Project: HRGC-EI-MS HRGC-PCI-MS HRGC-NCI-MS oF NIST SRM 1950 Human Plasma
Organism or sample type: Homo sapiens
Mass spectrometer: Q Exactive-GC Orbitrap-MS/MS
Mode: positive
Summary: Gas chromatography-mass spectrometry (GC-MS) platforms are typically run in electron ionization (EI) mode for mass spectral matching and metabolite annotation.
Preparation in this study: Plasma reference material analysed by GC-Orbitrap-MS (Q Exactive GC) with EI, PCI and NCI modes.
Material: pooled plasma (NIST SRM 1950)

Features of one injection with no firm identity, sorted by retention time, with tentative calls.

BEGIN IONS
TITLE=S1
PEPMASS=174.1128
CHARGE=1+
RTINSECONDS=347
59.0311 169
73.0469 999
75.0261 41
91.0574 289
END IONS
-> Reads as siloxane background ion. (p = 0.95)

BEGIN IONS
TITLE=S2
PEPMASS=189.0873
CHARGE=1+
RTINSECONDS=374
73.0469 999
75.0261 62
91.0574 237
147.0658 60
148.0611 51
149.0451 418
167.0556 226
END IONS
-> Reads as siloxane background ion. (p = 0.95)

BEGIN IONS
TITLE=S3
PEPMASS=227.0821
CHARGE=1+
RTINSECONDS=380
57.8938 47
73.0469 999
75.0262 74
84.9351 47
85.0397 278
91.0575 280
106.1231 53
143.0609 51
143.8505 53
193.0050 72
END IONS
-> Reads as siloxane background ion. (p = 0.95)

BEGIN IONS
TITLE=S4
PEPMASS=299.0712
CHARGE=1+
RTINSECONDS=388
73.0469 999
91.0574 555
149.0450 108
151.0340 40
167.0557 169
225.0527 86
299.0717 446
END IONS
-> Reads as siloxane background ion. (p = 0.95)

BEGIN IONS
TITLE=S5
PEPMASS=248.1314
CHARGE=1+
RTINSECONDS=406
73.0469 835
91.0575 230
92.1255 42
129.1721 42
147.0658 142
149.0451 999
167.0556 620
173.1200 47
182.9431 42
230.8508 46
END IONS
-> Reads as siloxane background ion. (p = 0.95)

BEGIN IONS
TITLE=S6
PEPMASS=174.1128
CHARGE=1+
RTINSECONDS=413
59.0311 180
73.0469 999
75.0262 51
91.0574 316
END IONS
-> Reads as siloxane background ion. (p = 0.95)

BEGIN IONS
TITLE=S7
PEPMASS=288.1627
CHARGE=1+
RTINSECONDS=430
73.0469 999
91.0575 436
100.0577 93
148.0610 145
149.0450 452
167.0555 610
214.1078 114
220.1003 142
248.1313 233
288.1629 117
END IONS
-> Reads as siloxane background ion. (p = 0.95)

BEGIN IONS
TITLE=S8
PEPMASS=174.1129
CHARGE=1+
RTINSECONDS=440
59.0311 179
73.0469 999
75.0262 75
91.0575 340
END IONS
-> Reads as siloxane background ion. (p = 0.95)
